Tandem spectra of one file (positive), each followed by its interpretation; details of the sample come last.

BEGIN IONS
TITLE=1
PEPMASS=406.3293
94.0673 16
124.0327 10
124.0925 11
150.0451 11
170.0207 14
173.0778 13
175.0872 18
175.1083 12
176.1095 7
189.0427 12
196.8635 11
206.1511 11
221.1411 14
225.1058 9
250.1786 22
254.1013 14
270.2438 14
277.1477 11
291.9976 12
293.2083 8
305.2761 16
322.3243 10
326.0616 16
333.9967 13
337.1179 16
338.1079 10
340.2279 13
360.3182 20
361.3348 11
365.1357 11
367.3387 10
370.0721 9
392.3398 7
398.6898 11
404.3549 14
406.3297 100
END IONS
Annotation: Ion formula probably C23H45NNaO3+. Another ion of the same compound would help confirm this. It comes off at 7.9 min.

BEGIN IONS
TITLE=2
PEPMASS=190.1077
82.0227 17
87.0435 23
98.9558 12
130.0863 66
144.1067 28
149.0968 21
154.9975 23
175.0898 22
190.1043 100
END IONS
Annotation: Neutral losses: C2H4O2 to 130.0863. Fragments with one fitting formula: 87.0435 C4H7O2+. It comes off at 7.9 min.

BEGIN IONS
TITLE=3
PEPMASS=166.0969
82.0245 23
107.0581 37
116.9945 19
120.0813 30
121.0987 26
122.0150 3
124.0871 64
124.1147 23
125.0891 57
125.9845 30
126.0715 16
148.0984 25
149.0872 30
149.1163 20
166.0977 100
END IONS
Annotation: Ion formula probably C8H12N3O+. This scan alone may not settle the call. Some main peaks are unassigned, so the spectrum may be mixed. It comes off at 7.9 min.

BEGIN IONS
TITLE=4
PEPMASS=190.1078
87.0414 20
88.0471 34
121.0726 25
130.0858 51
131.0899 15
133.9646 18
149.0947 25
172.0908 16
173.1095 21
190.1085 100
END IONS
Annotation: Ion formula probably C8H16NO4+. It comes off at 8.0 min.

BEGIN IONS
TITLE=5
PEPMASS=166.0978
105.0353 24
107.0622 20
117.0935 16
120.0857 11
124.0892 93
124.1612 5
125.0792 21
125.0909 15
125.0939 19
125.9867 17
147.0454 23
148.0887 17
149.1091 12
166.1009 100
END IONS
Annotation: Candidate ion formulas, none certain: C8H12N3O+ (24% of fragment height). It comes off at 8.0 min.

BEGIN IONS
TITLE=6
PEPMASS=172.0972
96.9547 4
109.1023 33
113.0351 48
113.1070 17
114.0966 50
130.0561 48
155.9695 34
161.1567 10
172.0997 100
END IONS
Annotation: Fragments with one fitting formula: 109.1023 C8H13+. It comes off at 8.0 min.

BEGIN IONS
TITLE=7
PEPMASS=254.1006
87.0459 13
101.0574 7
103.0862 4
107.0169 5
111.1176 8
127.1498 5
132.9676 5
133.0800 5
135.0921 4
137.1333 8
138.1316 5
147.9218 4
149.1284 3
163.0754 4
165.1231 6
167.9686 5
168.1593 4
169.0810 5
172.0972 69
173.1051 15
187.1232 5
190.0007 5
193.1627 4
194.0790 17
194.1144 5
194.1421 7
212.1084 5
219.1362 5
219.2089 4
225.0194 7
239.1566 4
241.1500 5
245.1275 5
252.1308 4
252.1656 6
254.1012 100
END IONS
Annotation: Ion formula probably C10H17NNaO5+. Confidence 0.57. It comes off at 8.1 min.
Annotated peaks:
- 254.1012 = C10H17NNaO5+ precursor
- 194.0790 = C8H13NNaO3+ (C2H4O2 lost)
- 172.0972 = C8H14NO3+ (C2H3NaO2 lost)
- 163.0754 = C10H11O2+ (H6NNaO3 lost)
- 111.1176 = C8H15+ (C2H2NNaO5 lost)
Possible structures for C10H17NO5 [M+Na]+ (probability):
- 2-[acetyl(2-acetyloxyethyl)amino]ethyl acetate, CC(=O)OCCN(CCOC(C)=O)C(C)=O (38%)
- none of these (62%)

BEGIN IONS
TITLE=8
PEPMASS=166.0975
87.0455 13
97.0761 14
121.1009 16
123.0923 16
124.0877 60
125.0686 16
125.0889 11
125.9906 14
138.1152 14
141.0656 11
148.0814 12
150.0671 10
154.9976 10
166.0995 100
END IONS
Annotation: Neutral losses: C2H2O to 124.0877, HNCO to 123.0923. Fragments with one fitting formula: 123.0923 C7H11N2+, 97.0761 C5H9N2+, 87.0455 C4H7O2+. It comes off at 8.1 min.

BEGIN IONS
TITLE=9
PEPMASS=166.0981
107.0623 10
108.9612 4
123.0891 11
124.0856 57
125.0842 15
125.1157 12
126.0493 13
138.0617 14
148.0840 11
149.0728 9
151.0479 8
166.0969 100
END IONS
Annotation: Ion formula probably C8H12N3O+. This scan alone may not settle the call. It comes off at 8.1 min.

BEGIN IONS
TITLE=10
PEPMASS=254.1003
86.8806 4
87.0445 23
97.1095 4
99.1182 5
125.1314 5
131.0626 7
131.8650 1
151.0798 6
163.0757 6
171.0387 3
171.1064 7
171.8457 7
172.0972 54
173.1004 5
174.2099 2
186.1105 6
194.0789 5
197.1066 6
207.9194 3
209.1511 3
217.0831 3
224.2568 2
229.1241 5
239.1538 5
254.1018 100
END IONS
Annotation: Ion formula probably C10H17NNaO5+. Confidence 0.57. It comes off at 8.1 min.
Annotated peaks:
- 254.1018 = C10H17NNaO5+ precursor
- 194.0789 = C8H13NNaO3+ (C2H4O2 lost)
- 172.0972 = C8H14NO3+ (C2H3NaO2 lost)
- 163.0757 = C10H11O2+ (H6NNaO3 lost)
- 99.1182 = C7H15+ (C3H2NNaO5 lost)
- 87.0445 = C4H7O2+ (C6H10NNaO3 lost)
Possible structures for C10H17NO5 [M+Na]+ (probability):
- 2-[acetyl(2-acetyloxyethyl)amino]ethyl acetate, CC(=O)OCCN(CCOC(C)=O)C(C)=O (39%)
- none of these (61%)

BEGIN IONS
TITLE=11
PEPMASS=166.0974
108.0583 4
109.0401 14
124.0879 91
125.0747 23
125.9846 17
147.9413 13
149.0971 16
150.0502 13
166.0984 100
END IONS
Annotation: C8H12N3O+; most likely C8H11N3O as [M+H]+. No structure assigned. This scan alone may not settle the call. Confidence 0.74. It comes off at 8.1 min.
Annotated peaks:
- 166.0984 = C8H12N3O+ precursor
- 124.0879 = C6H10N3+ (C2H2O lost)
- 109.0401 = C5H5N2O+ (C3H7N lost)

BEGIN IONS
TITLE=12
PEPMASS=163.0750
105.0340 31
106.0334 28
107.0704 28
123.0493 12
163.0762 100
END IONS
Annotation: Ion formula probably C10H11O2+. This scan alone may not settle the call. It comes off at 8.2 min.

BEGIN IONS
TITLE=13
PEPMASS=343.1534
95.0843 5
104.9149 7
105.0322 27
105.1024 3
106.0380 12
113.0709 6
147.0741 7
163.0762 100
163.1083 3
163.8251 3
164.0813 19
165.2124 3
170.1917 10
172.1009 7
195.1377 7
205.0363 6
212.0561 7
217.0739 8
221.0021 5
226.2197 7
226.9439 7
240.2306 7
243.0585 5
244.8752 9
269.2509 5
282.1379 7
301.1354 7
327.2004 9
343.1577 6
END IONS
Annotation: [M+H]+ of C20H22O5; best candidate, uncertain: Di(propylene glycol) dibenzoate, CC(COCC(C)OC(=O)c1ccccc1)OC(=O)c1ccccc1. Confidence 0.63. It comes off at 8.2 min.
Annotated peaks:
- 343.1577 = C20H23O5+ precursor
- 195.1377 = C12H19O2+ (C8H4O3 lost)
- 163.0762 = C10H11O2+ (C10H12O3 lost)
- 105.0322 = C7H5O+
- 95.0843 = C7H11+
Possible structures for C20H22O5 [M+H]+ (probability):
- Di(propylene glycol) dibenzoate, CC(COCC(C)OC(=O)c1ccccc1)OC(=O)c1ccccc1 (63%)
- 2-(2-benzoyloxypropoxy)propyl benzoate, CC(COC(=O)c1ccccc1)OCC(C)OC(=O)c1ccccc1 (9%)
- 3-(3-benzoyloxypropoxy)propyl benzoate, O=C(OCCCOCCCOC(=O)c1ccccc1)c1ccccc1 (6%)
- none of these (22%)

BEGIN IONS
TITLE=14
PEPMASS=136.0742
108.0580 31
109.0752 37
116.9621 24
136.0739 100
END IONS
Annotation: Ion formula probably C6H11NNaO+. This scan alone may not settle the call. It comes off at 8.2 min.

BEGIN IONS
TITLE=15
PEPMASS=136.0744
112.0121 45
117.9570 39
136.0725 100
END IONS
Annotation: Ion formula probably C6H11NNaO+. Another ion of the same compound would help confirm this. It comes off at 8.3 min.

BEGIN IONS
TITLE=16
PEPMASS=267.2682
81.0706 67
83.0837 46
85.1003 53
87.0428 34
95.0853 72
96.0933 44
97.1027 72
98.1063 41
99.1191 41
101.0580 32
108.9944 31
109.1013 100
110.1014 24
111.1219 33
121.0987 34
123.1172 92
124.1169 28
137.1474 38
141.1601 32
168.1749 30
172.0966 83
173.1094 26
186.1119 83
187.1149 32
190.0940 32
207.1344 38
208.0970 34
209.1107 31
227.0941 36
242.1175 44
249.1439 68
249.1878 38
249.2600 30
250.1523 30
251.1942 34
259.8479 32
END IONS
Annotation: Composition C18H35O+; not identified further. Some main peaks are unassigned, so the spectrum may be mixed. It comes off at 8.3 min.

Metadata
Sample origin: Homo sapiens
Instrument: maXis (Bruker Daltonics maXis series)
Preparation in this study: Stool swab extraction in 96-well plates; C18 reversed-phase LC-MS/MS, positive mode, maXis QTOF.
Run details: material: human stool
Project: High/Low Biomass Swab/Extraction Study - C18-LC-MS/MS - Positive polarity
